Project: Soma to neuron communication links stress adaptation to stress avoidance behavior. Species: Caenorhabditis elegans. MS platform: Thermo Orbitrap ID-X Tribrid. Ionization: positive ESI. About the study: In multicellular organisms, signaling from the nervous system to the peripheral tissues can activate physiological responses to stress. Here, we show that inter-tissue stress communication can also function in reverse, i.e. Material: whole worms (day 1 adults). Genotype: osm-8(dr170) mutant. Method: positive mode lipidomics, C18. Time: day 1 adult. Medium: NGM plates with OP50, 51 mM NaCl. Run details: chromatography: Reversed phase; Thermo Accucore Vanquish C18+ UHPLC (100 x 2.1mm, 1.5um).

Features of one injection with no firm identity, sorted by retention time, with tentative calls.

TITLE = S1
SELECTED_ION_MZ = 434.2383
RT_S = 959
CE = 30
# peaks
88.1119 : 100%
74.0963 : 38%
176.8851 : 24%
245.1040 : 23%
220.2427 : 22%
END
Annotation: Fragments with one fitting formula: 88.1119 C5H14N+, 74.0963 C4H12N+. The spectrum may be mixed.

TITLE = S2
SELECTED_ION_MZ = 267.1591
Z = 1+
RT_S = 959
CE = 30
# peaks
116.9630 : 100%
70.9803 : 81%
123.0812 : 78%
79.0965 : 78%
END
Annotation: Ion formula probably C15H23O4+. This scan alone may not settle the call. Some main peaks are unassigned, so the spectrum may be mixed.

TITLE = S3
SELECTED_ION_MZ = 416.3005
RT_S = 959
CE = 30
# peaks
88.1117 : 100% C5H14N+
74.0964 : 28% C4H12N+
59.0605 : 24%
180.9871 : 21%
73.9276 : 20%
END
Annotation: Ion formula probably C22H42NO6+. This scan alone may not settle the call. Confidence 0.71. The spectrum may be mixed.

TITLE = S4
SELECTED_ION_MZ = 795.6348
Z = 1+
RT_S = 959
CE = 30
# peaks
614.5729 : 100%
738.5668 : 63%
613.5737 : 57%
656.5697 : 39% C37H80NNaO4P+ (C7H9NO2 lost)
737.5659 : 29%
146.9824 : 24% C2H5NaO4P+
369.3371 : 24%
86.0964 : 18% C5H12N+
657.5809 : 17%
184.0730 : 16%
END
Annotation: C44H89N2NaO6P+; most likely C44H89N2O6P as [M+Na]+. No structure assigned. Confidence 0.70.

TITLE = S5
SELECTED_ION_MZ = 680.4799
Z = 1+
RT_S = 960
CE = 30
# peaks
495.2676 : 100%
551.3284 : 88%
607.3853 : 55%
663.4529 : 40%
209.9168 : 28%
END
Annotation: Ion formula probably C42H67NO4P+. This scan alone may not settle the call.

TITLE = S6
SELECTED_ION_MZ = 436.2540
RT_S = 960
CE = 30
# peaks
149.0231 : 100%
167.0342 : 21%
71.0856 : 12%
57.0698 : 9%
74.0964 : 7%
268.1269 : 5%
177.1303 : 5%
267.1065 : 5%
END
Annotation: Fragments with one fitting formula: 74.0964 C4H12N+, 71.0856 C5H11+, 57.0698 C4H9+. The spectrum may be mixed.

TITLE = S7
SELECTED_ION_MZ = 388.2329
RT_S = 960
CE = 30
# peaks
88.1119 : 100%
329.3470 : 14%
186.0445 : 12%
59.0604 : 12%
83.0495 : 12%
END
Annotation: Fragments with one fitting formula: 88.1119 C5H14N+, 83.0495 C5H7O+, 59.0604 C2H7N2+. The spectrum may be mixed.

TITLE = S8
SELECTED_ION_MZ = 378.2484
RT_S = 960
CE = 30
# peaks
99.0438 : 100% C5H7O2+
88.1118 : 95%
74.0964 : 85%
110.8919 : 79%
348.7172 : 74%
END
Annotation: Ion formula probably C18H36NO7+. This scan alone may not settle the call. Confidence 0.89. The spectrum may be mixed.

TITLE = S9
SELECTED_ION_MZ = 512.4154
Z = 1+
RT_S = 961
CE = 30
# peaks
89.0595 : 100% C4H9O2+
133.0862 : 98% C6H13O3+
88.1120 : 61%
283.2631 : 42%
256.2617 : 41%
59.0605 : 39%
327.1984 : 33%
83.0850 : 30% C6H11+
284.7628 : 29%
197.8767 : 28%
END
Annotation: Ion formula probably C26H58NO8+. Confidence 0.57. The spectrum may be mixed.

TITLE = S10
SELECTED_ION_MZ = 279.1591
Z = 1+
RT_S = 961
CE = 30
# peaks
149.0230 : 100% C8H5O3+ (C8H18O lost)
57.0697 : 3%
69.8812 : 3%
199.0752 : 3%
75.9832 : 3%
END
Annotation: C16H23O4+; most likely C16H22O4 as [M+H]+. No structure assigned. Likely class: Benzene and substituted derivatives. Confidence 0.83.
Structure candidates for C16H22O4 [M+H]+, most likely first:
- Dibutyl phthalate, CCCCOC(=O)c1ccccc1C(=O)OCCCC (30%)
- Diisobutyl phthalate, CC(C)COC(=O)c1ccccc1C(=O)OCC(C)C (14%)
- Octyl hydrogen phthalate, CCCCCCCCOC(=O)c1ccccc1C(=O)O (3%)
- something else (53%)

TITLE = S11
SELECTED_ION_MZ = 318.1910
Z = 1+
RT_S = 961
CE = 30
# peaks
113.0598 : 100% C6H9O2+
99.0441 : 65% C5H7O2+
95.0852 : 53% C7H11+
97.0645 : 52% C6H9O+
203.2611 : 52%
92.9812 : 50% CHO5+
289.3558 : 50%
62.0030 : 45%
END
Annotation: Ion formula C15H28NO6+; adduct and structure open. This scan alone may not settle the call. Confidence 0.97.

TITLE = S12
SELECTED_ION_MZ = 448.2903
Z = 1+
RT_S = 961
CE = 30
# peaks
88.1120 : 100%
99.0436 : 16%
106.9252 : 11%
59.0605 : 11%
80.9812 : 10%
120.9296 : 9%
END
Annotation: Fragments with one fitting formula: 99.0436 C5H7O2+, 88.1120 C5H14N+, 59.0605 C2H7N2+.

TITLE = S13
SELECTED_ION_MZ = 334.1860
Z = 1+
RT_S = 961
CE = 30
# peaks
97.0645 : 100% C6H9O+
113.0601 : 60% C6H9O2+
191.0003 : 41%
109.0649 : 37% C7H9O+
122.1602 : 33%
END
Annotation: C15H28NO7+; most likely C15H24O7 as [M+NH4]+. No structure assigned. This scan alone may not settle the call. Confidence 0.75. The spectrum may be mixed.

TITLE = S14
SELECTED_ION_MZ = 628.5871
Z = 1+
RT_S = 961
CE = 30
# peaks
610.5817 : 100%
133.0864 : 85%
89.0595 : 77%
268.2630 : 50% C17H34NO+
572.1273 : 35%
383.1845 : 31%
END
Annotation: Ion formula probably C38H78NO5+. Likely class: Sphingolipids. Confidence 0.89.

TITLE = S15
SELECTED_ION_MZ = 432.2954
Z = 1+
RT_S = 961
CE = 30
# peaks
88.1118 : 100% C5H14N+
74.0964 : 22% C4H12N+
59.0604 : 21%
102.1275 : 15% C6H16N+
329.8875 : 11%
END
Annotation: Ion formula probably C22H42NO7+. This scan alone may not settle the call. Confidence 0.71. The spectrum may be mixed.
